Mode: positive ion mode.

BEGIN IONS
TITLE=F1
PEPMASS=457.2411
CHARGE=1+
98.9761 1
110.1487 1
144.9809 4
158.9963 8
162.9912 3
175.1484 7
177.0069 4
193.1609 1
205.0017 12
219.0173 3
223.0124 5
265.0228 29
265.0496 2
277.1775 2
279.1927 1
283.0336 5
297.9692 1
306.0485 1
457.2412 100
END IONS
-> The ion is C21H38NaO9+. A better scan would help confirm this. tR 270 s.

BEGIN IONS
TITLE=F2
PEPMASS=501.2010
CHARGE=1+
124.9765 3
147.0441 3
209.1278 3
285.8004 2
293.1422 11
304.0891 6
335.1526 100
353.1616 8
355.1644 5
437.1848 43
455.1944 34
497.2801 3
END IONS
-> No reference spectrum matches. Ranked ion formulas (unconfirmed): C21H33N4O8S+, score 0.11. Neutral losses: CH2O2 to 455.1944, CH2O2 + H2O to 437.1848. tR 271 s.

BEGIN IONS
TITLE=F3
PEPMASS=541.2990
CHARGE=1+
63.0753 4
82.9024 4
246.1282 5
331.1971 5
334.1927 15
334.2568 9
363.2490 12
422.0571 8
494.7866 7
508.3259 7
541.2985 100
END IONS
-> Ion formula probably C26H46NaO10+. A better scan would help confirm this. tR 271 s.

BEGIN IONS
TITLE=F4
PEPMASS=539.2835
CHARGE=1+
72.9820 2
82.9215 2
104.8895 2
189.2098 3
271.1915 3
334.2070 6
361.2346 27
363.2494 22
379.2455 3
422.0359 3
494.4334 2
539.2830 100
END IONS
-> Ion formula probably C26H44NaO10+. Estimated probability 0.73. tR 274 s.

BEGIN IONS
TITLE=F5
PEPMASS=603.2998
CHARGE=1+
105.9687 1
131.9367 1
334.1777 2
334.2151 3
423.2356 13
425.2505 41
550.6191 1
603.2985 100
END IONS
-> Likely formula C27H48O13 ([M+Na]+, ion C27H48NaO13+). A better scan would help confirm this. Estimated probability 0.91. tR 275 s.
Ranked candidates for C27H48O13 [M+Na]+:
C=CC(C)(CCC=C(C)CCC(OC1OC(CO)C(O)C(O)C1O)C(C)(C)O)OC1OC(CO)C(O)C(O)C1O (in silico), p=0.11
C=CC(C)(CCC=C(C)CCC(O)C(C)(C)OC1OC(CO)C(O)C(O)C1O)OC1OC(CO)C(O)C(O)C1O (in silico), p=0.04
none of these, p=0.85

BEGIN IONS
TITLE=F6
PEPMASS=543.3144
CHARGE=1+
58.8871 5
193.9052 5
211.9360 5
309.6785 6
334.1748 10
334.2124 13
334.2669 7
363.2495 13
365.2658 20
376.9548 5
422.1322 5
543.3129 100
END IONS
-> Ion formula probably C26H48NaO10+. Another ion of the same compound would help confirm this. Estimated probability 0.63. tR 276 s.

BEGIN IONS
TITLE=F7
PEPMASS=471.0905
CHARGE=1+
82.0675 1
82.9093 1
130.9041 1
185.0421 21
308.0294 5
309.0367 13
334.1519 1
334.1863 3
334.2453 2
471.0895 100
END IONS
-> Likely Kaempferol-3-O-glucoside, O=c1c(OC2OC(CO)C(O)C(O)C2O)c(-c2ccc(O)cc2)oc2cc(O)cc(O)c12 or a close isomer (C21H20O11, [M+Na]+). Estimated probability 0.79. tR 283 s.
Ranked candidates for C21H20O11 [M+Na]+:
Kaempferol-3-O-glucoside, O=c1c(OC2OC(CO)C(O)C(O)C2O)c(-c2ccc(O)cc2)oc2cc(O)cc(O)c12, p=0.79
kaempferol 3-O-glucofuranoside, O=c1c(OC2OC(C(O)CO)C(O)C2O)c(-c2ccc(O)cc2)oc2cc(O)cc(O)c12, p=0.04
none of these, p=0.17

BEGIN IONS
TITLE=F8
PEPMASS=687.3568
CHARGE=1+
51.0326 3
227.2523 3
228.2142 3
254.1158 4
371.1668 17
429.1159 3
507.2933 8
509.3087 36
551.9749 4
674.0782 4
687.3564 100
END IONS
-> Likely formula C32H56O14 ([M+Na]+, ion C32H56NaO14+). Estimated probability 0.84. tR 284 s.
Ranked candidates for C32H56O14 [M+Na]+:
C=CC(C)(CCC=C(C)CC(O)C=C(C)CCC(OC1OC(CO)C(O)C(O)C1O)C(C)(C)O)OC1OC(CO)C(O)C(O)C1O (in silico), p=0.15
none of these, p=0.85

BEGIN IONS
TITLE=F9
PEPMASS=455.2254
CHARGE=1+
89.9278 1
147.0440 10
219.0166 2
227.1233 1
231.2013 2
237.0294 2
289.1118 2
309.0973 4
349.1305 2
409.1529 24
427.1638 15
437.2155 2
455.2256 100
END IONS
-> The ion is C21H36NaO9+. A better scan would help confirm this. tR 284 s.

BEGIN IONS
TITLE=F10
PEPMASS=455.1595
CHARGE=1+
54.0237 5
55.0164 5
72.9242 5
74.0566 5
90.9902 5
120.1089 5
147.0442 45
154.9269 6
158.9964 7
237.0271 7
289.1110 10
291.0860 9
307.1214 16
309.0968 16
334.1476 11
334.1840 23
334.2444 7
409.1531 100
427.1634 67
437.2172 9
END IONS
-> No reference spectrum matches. Ranked ion formulas (unconfirmed): C19H27N4O7S+, score 0.33. Neutral losses: CO to 427.1634, CH2O2 to 409.1531. tR 284 s.

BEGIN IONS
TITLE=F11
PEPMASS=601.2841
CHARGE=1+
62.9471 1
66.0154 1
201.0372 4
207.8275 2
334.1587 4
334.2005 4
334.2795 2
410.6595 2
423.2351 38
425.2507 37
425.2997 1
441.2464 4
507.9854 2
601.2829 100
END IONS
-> Likely formula C27H46O13 ([M+Na]+, ion C27H46NaO13+). Estimated probability 0.87. tR 287 s.

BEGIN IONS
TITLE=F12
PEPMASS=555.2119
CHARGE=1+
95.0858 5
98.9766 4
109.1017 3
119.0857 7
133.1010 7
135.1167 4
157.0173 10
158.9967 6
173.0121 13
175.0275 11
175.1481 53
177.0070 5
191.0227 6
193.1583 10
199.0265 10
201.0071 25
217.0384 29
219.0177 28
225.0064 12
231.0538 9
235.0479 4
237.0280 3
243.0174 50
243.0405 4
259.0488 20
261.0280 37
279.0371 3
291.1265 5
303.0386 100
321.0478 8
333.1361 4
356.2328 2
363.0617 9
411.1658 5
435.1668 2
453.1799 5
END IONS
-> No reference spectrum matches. No confident formula. Low-mass fragments fit 133.1010 C10H13+, 119.0857 C9H11+, 95.0858 C7H11+. tR 290 s.

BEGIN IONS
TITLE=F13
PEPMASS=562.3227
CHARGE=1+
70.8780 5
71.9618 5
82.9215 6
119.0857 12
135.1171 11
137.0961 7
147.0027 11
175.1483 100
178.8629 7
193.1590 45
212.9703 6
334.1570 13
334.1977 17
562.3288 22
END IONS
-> Likely formula C27H44O11 ([M+NH4]+, ion C27H48NO11+). Estimated probability 0.75. tR 290 s.

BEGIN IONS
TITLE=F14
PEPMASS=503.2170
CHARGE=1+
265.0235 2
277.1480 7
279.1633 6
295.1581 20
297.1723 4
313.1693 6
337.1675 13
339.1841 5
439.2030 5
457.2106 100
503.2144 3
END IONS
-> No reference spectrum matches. Ranked ion formulas (unconfirmed): C21H35N4O8S+, score 0.09. Neutral losses: CH2O2 to 457.2106. tR 292 s.

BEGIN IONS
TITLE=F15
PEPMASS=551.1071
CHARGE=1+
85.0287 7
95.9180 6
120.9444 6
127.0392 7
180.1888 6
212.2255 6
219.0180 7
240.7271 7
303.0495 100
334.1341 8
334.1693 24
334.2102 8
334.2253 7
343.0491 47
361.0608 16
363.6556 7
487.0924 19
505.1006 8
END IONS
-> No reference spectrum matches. No confident formula. Neutral losses: CH2O2 + H2O to 487.0924. Low-mass fragments fit 127.0392 C6H7O3+, 85.0287 C4H5O2+. tR 294 s.

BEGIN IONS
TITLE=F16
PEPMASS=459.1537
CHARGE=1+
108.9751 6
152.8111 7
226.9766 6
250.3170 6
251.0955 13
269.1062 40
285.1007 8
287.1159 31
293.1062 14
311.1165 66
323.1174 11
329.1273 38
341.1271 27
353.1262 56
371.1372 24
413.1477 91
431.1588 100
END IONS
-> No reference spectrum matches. Ranked ion formulas (unconfirmed): C18H27N4O8S+, score 0.18. Neutral losses: CO to 431.1588, CH2O2 to 413.1477. tR 296 s.

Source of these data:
Sample origin: Symphytum officinale
Mass spectrometer: Orbitrap Fusion
Setting: botanical garden, adult live plants
Material: flower
Project: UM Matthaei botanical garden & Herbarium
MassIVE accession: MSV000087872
